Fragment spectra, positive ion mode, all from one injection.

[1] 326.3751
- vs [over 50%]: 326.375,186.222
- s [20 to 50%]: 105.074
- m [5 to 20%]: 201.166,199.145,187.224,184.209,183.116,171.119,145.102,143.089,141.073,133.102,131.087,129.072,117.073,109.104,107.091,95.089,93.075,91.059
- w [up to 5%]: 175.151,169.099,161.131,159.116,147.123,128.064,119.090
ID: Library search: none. Tentative formulas, best first: C22H48N+ (25% of fragment height). Retention 8.2 min.

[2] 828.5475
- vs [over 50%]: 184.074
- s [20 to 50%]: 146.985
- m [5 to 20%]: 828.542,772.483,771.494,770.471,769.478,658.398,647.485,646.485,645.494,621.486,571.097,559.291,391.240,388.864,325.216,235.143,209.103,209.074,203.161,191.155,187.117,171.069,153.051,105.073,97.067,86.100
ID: Likely the lipid PC 40:8;O (C48H80NO9P, [M+H-H2O]+). Retention 8.4 min.
Peaks: 146.985 C4H4O4P+; 184.074 C5H15NO4P+; 769.478 C45H70O8P+ (loss of C3H9N); 771.494 C45H72O8P+ (loss of C3H7N)

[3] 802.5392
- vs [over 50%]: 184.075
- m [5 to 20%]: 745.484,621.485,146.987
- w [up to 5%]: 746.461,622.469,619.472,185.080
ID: Tentative composition C46H77NO8P+. A better scan would help confirm this. Retention 8.5 min.
Peaks: 184.075 C5H15NO4P+; 745.484 C43H70O8P+ (loss of C3H7N)

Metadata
Sample origin: Mus musculus
Instrument: maXis 4G
Preparation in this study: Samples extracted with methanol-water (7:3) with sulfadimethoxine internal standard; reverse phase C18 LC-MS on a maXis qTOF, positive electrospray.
Extract: methanol-water (7:3)
Material: esophagus
Treatment: PLT bile acid gavage
Study: Bile acids gavage experiment
Accession: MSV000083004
